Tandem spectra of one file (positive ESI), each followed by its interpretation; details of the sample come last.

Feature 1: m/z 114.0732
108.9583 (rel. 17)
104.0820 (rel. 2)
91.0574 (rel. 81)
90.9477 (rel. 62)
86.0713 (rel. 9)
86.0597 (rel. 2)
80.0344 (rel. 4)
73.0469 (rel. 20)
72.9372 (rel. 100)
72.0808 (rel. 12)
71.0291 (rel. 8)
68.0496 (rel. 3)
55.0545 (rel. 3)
No formula scored well. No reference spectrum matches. Retention time: 13.1 min.

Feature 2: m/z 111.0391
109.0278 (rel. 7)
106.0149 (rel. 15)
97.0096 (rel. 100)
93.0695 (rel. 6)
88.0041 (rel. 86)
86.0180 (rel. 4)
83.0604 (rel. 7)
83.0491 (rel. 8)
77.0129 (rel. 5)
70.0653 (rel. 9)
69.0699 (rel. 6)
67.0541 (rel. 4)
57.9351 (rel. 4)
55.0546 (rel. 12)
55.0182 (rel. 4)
No formula scored well. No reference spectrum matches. Retention time: 12.9 min.

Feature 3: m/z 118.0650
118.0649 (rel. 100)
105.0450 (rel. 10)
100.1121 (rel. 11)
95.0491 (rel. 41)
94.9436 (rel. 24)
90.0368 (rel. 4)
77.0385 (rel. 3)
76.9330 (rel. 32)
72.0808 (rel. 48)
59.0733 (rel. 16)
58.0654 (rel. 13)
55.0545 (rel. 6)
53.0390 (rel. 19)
The ion is C8H8N+. Retention time: 13.0 min.

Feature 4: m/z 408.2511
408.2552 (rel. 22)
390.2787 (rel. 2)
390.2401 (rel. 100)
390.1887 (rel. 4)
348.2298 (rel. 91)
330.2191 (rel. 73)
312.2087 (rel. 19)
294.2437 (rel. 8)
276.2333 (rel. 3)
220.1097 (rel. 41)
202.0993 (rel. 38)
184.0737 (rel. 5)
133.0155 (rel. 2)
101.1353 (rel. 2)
Precursor loses H2O to 390.2401, C2H4O2 to 348.2298. Tentative formulas, best first: C19H39NO6P+, score 0.64. Top candidate: [M+H]+ of C19H38NO6P. Under C19H39NO6P+: peaks explained: 390.2401 C19H37NO5P+, 348.2298 C17H35NO4P+, 330.2191 C17H33NO3P+, 294.2437 C18H32NO2+, 220.1097 C9H19NO3P+, 184.0737 C5H15NO4P+. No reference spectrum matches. Retention time: 12.9 min.

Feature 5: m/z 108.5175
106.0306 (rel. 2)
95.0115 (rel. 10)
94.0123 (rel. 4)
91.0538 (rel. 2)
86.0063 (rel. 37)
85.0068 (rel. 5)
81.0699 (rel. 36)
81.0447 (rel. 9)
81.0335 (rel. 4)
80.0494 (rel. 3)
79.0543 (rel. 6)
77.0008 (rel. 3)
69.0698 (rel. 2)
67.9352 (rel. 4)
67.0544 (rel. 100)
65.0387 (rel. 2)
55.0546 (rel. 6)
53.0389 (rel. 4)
No formula scored well. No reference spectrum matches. Retention time: 13.2 min.

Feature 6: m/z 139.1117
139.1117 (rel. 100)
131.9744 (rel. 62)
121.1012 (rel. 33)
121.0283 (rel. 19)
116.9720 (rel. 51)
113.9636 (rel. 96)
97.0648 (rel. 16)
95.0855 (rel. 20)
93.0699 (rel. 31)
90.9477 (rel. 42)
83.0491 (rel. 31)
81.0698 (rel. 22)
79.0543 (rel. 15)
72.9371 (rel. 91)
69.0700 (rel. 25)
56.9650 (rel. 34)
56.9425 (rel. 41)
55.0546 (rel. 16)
Ion formula probably C9H15O+. Much of the strong signal is not assigned to this ion. Retention time: 13.2 min.

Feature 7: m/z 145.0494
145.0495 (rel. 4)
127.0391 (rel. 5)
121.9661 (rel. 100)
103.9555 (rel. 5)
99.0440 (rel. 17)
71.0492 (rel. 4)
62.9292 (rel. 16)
The ion is C6H9O4+. May be an in-source fragment. Much of the strong signal is not assigned to this ion. Retention time: 13.3 min.

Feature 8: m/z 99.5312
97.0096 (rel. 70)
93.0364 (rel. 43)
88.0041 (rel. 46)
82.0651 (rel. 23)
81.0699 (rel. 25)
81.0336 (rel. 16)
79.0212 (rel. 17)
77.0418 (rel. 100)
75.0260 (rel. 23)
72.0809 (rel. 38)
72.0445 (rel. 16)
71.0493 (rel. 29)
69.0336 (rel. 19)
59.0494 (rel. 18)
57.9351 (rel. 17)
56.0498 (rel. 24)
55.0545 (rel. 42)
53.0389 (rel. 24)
No formula scored well. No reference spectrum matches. Retention time: 13.0 min.

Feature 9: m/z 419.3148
307.8734 (rel. 8)
184.0732 (rel. 13) (C9H12O4+•)
149.0236 (rel. 72) (C8H5O3+)
85.1014 (rel. 50) (C6H13+)
71.0856 (rel. 100) (C5H11+)
57.0702 (rel. 47) (C4H9+)
Likely formula C26H42O4 ([M+H]+, ion C26H43O4+). Class: Benzene and substituted derivatives. Retention time: 13.0 min.
Candidates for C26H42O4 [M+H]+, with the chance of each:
Diisononyl phthalate, CC(C)CCCCCCOC(=O)c1ccccc1C(=O)OCCCCCCC(C)C (0.30)
Bis(3,5,5-trimethylhexyl) phthalate, CC(CCOC(=O)c1ccccc1C(=O)OCCC(C)CC(C)(C)C)CC(C)(C)C (0.05)
bis(2,4-dimethylheptyl) benzene-1,2-dicarboxylate, CCCC(C)CC(C)COC(=O)c1ccccc1C(=O)OCC(C)CC(C)CCC (0.03)
not listed (0.62)

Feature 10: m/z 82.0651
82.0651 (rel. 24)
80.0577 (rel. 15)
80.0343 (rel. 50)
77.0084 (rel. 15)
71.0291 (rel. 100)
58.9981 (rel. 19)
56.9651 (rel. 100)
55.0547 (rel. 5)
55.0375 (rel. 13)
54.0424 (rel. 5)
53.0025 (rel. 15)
Ion formula probably C5H8N+. May be an in-source fragment. Much of the strong signal is not assigned to this ion. Retention time: 12.9 min.

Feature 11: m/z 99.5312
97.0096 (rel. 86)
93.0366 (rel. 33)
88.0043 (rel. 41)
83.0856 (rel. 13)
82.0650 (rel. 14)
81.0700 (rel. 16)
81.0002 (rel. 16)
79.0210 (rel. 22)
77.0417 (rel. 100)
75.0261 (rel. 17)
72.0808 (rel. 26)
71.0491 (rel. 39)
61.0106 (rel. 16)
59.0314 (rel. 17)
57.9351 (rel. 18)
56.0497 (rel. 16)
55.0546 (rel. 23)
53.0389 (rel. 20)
No formula scored well. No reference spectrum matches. Retention time: 13.1 min.

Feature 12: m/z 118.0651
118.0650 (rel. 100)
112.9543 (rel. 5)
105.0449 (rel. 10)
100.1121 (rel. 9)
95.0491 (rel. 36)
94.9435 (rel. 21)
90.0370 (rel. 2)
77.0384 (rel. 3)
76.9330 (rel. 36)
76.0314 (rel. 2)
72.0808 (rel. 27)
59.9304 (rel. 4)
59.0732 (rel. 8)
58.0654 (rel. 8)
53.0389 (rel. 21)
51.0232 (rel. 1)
The ion is C8H8N+. Retention time: 13.2 min.

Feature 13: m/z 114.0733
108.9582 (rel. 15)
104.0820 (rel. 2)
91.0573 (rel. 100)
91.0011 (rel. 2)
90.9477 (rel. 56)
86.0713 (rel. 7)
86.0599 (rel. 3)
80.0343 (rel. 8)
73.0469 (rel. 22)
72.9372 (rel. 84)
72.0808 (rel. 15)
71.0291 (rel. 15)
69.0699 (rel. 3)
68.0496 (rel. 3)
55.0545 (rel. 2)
No formula scored well. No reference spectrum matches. Retention time: 13.0 min.

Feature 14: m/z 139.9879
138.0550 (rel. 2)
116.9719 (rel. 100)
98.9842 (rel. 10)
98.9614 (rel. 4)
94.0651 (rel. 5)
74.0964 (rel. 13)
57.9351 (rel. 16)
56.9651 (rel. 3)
Reads as inorganic or metal-containing ion. Retention time: 12.9 min.

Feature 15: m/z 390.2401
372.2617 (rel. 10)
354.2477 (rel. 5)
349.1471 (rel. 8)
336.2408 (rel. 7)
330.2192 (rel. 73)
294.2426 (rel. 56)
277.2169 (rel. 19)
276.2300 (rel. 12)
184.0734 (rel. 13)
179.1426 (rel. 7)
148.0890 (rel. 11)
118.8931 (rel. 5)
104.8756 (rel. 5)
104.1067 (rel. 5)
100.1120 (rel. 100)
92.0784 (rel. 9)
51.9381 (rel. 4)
Precursor loses C2H4O2 to 330.2192. By mass alone: 104.1067 C5H14NO+, 100.1120 C6H14N+. Tentative formulas, best first: C19H37NO5P+, score 0.38. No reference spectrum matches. Retention time: 13.2 min.

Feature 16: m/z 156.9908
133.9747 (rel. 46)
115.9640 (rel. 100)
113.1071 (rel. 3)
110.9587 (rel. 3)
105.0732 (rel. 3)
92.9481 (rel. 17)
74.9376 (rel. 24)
Reads as inorganic or metal-containing ion. Retention time: 13.2 min.

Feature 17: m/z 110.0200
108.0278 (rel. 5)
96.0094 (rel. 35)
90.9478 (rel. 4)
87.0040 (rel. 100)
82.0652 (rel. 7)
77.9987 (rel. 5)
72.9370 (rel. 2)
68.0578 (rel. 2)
Likely magnesium adduct ion: MgC2H4N3O+. Retention time: 13.0 min.

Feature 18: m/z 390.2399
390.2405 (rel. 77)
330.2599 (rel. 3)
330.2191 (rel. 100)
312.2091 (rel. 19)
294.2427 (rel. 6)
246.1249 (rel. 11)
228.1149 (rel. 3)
Precursor loses C2H4O2 to 330.2191. Tentative formulas, best first: C19H37NO5P+, score 0.34. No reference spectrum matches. Retention time: 13.1 min.

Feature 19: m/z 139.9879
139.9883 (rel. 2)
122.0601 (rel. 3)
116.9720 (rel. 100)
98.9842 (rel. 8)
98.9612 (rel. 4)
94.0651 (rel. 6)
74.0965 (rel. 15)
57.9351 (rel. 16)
Reads as inorganic or metal-containing ion. Retention time: 13.0 min.

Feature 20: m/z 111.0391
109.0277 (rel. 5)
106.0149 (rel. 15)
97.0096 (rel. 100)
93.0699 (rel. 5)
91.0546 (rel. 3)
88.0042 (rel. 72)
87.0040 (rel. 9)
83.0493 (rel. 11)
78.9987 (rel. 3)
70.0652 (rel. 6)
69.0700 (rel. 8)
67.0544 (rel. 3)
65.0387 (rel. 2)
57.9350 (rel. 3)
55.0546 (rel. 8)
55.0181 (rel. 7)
No formula scored well. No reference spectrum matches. Retention time: 13.1 min.

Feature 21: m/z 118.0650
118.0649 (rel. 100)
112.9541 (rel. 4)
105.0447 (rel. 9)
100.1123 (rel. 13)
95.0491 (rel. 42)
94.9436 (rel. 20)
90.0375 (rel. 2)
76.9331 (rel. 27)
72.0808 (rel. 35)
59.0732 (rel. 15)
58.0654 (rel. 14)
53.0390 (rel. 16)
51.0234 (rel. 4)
The ion is C8H8N+. Retention time: 13.1 min.

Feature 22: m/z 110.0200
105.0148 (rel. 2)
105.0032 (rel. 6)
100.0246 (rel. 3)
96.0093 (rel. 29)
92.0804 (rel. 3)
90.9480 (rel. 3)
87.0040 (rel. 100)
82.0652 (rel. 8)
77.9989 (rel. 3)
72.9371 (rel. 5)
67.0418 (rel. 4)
Likely magnesium adduct ion: MgC2H4N3O+. Retention time: 12.9 min.

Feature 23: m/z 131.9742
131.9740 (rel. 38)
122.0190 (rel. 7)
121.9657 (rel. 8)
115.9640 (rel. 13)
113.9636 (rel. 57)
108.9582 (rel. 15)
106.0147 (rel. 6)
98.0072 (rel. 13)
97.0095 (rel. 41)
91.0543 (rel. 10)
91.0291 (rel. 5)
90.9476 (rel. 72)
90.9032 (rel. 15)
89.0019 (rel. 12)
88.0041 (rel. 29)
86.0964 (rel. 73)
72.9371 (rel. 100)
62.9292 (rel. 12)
Likely iron adduct ion: FeC2H6NO2+. Retention time: 13.2 min.

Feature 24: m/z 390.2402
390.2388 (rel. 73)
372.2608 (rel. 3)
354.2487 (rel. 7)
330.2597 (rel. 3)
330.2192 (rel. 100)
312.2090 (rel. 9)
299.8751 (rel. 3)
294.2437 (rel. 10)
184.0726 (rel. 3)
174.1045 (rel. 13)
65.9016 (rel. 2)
Precursor loses C2H4O2 to 330.2192. Tentative formulas, best first: C19H37NO5P+, score 0.29. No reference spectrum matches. Retention time: 12.9 min.

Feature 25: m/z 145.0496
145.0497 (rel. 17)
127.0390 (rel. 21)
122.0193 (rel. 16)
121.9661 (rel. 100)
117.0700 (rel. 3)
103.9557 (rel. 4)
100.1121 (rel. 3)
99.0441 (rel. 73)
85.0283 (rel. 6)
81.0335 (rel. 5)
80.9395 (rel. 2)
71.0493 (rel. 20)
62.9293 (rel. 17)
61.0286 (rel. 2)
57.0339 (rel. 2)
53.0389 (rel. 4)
The ion is C6H9O4+. May be an in-source fragment. Retention time: 13.1 min.

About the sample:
Source: Homo sapiens
Preparation in this study: UHPLC-MS/MS on Vanquish with Q-Exactive Orbitrap, positive polarity, data-dependent MS2 with different intensity/exclusion settings (IE0, IE1, IE2); pooled reference materials.
Material: cord serum
Method: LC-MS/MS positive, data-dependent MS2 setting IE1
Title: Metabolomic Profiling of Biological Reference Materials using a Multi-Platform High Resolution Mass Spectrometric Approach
